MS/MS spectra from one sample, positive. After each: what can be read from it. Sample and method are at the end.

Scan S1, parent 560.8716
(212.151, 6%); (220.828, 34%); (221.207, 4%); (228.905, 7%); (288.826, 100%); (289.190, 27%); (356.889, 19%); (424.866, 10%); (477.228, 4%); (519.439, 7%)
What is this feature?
Reads as inorganic or metal-containing ion. Confidence 0.65. RT = 7.0 min

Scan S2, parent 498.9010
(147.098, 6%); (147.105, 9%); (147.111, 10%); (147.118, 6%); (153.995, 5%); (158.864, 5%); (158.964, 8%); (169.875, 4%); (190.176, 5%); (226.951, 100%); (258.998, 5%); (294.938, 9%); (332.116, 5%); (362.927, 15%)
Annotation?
Reads as inorganic or metal-containing ion. Confidence 0.80. RT = 7.1 min

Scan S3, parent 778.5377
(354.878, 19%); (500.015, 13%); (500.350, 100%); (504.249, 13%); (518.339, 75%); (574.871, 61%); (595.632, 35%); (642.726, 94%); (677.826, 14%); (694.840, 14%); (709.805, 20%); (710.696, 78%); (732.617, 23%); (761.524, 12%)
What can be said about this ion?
Best ion formula, uncertain: C44H77NO8P+. Much of the strong signal is not assigned to this ion. RT = 7.1 min

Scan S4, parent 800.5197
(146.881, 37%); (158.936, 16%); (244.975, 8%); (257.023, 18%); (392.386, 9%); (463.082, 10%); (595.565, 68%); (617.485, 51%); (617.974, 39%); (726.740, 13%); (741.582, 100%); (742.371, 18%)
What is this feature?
Ion formula C44H76NNaO8P+; adduct and structure open. This scan alone may not settle the call. RT = 7.1 min

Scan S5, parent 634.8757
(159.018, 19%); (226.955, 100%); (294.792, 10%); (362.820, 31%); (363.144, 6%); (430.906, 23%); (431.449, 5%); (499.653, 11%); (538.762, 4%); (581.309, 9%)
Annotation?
Reads as inorganic or metal-containing ion. Confidence 0.65. RT = 7.1 min

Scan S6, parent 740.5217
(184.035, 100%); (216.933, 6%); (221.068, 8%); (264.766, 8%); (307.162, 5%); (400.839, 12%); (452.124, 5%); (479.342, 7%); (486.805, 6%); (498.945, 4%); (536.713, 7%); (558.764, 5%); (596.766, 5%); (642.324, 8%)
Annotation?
Best ion formula, uncertain: C41H75NO8P+. This scan alone may not settle the call. RT = 7.1 min

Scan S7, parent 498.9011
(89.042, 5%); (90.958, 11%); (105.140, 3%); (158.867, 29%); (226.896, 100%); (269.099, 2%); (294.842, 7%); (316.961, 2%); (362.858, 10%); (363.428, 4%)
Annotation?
Reads as inorganic or metal-containing ion. Confidence 0.65. RT = 7.2 min

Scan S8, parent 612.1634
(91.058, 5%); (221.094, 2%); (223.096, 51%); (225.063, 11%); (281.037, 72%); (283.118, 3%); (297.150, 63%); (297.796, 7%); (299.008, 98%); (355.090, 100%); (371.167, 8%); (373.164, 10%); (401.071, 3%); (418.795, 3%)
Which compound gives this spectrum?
Reads as siloxane background ion. This scan alone may not settle the call. Confidence 0.93. RT = 7.2 min

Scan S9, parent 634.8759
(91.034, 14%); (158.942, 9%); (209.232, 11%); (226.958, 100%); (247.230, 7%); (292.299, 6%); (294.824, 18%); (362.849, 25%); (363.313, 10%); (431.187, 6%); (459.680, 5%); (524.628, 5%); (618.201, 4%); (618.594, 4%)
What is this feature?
Reads as inorganic or metal-containing ion. Confidence 0.65. RT = 7.2 min

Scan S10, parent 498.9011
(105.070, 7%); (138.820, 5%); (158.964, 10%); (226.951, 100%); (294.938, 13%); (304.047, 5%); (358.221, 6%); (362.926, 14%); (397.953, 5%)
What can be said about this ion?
Reads as inorganic or metal-containing ion. Confidence 0.80. RT = 7.2 min

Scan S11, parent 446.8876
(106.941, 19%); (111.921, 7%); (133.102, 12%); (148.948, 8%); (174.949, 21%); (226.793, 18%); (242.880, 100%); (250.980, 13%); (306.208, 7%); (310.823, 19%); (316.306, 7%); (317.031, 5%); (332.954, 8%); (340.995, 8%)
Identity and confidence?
Reads as inorganic or metal-containing ion. Confidence 0.65. RT = 7.2 min

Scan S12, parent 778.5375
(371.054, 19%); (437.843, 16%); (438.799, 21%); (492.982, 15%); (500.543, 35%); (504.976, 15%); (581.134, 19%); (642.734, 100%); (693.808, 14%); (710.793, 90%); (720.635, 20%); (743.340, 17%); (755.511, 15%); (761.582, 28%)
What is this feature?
Best ion formula, uncertain: C44H77NO8P+. This scan alone may not settle the call. Much of the strong signal is not assigned to this ion. RT = 7.3 min

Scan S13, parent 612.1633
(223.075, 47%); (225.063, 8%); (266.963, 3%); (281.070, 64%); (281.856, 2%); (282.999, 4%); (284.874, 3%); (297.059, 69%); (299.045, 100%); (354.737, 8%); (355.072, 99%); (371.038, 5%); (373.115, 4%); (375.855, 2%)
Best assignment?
Reads as siloxane background ion. This scan alone may not settle the call. Confidence 0.93. RT = 7.3 min

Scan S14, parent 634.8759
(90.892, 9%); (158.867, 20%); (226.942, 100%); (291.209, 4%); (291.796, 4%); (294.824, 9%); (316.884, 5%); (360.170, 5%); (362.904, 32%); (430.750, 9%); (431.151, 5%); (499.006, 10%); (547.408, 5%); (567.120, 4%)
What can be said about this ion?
Reads as inorganic or metal-containing ion. Confidence 0.65. RT = 7.3 min

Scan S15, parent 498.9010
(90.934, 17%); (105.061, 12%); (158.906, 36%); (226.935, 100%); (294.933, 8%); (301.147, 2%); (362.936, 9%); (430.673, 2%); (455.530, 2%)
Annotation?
Reads as inorganic or metal-containing ion. Confidence 0.65. RT = 7.3 min

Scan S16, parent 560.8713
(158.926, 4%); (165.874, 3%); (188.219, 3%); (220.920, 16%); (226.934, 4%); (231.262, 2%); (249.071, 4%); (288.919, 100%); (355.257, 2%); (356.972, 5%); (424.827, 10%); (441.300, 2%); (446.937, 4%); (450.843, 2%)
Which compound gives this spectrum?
Reads as inorganic or metal-containing ion. Confidence 0.65. RT = 7.3 min

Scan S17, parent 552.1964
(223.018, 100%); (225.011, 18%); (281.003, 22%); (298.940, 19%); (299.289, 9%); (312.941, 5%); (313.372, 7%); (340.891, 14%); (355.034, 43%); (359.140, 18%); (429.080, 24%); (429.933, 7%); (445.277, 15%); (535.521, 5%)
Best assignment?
Reads as siloxane background ion. This scan alone may not settle the call. Confidence 0.93. RT = 7.3 min

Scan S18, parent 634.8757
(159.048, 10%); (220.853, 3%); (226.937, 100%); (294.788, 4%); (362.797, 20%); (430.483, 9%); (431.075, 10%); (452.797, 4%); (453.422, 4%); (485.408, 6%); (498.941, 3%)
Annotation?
Reads as inorganic or metal-containing ion. Confidence 0.65. RT = 7.4 min

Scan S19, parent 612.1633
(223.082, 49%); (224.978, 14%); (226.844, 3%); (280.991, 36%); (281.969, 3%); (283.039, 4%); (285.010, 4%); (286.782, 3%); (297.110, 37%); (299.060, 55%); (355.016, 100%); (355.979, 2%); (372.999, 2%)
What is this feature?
Reads as siloxane background ion. This scan alone may not settle the call. Confidence 0.93. RT = 7.4 min

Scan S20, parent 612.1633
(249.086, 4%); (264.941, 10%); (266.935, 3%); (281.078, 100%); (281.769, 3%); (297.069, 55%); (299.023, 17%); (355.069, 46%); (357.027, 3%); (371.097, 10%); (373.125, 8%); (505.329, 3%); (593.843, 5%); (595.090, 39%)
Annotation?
Reads as siloxane background ion. This scan alone may not settle the call. Confidence 0.93. RT = 7.4 min

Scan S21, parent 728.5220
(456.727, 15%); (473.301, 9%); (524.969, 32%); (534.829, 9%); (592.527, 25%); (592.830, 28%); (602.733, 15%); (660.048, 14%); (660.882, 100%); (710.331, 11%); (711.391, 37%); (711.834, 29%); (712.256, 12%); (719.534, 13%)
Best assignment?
Best ion formula, uncertain: C40H75NO8P+. Much of the strong signal is not assigned to this ion. RT = 7.4 min

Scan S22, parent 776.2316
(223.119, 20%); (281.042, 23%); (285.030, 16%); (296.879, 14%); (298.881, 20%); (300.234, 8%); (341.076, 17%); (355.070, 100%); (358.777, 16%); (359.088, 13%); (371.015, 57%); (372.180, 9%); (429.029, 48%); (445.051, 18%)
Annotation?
Reads as siloxane background ion. This scan alone may not settle the call. Confidence 0.93. RT = 7.4 min

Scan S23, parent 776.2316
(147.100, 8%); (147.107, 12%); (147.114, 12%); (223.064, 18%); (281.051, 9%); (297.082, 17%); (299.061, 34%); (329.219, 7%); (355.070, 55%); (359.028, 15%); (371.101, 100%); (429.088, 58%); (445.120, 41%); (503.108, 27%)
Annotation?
Reads as siloxane background ion. Confidence 0.95. RT = 7.4 min

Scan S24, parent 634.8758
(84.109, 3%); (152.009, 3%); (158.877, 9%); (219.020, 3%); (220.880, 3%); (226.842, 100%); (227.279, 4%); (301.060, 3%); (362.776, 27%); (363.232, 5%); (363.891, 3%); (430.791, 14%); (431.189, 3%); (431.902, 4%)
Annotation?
Reads as inorganic or metal-containing ion. Confidence 0.65. RT = 7.4 min

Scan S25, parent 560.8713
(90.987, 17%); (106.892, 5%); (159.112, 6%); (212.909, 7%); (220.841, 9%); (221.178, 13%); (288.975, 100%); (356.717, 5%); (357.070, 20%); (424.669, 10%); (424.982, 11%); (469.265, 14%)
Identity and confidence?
Reads as inorganic or metal-containing ion. Confidence 0.65. RT = 7.4 min

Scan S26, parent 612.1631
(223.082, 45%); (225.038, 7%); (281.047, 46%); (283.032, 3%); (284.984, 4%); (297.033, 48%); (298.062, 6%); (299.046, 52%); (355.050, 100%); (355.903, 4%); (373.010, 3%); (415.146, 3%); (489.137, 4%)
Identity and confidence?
Reads as siloxane background ion. This scan alone may not settle the call. Confidence 0.93. RT = 7.4 min

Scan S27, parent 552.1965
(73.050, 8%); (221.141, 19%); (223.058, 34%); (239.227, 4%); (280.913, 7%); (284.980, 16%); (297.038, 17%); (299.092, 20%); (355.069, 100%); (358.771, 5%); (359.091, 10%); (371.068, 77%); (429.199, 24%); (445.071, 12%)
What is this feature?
Reads as siloxane background ion. This scan alone may not settle the call. Confidence 0.93. RT = 7.4 min

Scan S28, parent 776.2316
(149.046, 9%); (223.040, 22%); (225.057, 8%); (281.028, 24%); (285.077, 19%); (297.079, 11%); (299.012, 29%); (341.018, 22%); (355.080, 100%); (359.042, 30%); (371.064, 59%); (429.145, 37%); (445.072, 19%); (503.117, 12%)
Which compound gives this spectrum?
Reads as siloxane background ion. This scan alone may not settle the call. Confidence 0.93. RT = 7.5 min

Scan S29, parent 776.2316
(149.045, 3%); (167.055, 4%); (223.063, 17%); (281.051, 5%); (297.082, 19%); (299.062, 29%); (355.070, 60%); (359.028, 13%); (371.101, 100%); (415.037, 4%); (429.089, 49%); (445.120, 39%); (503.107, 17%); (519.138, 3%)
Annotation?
Reads as siloxane background ion. Confidence 0.95. RT = 7.5 min

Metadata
Source: Komagataella phaffii
Acquired on: Orbitrap ID-X
Preparation in this study: Reverse phase Acquity HSS T3 column (2.1x150 mm, 1.8 um), ACN/water and IPA/ACN with ammonium formate and formic acid, 23 min gradient; Orbitrap ID-X, positive mode, MSn with ion trap MS3.
Method: reverse phase, positive mode, MSn (MS3) on Orbitrap ID-X
Material: yeast cells
Data set: Komagataella phaffii lipids RP IDX
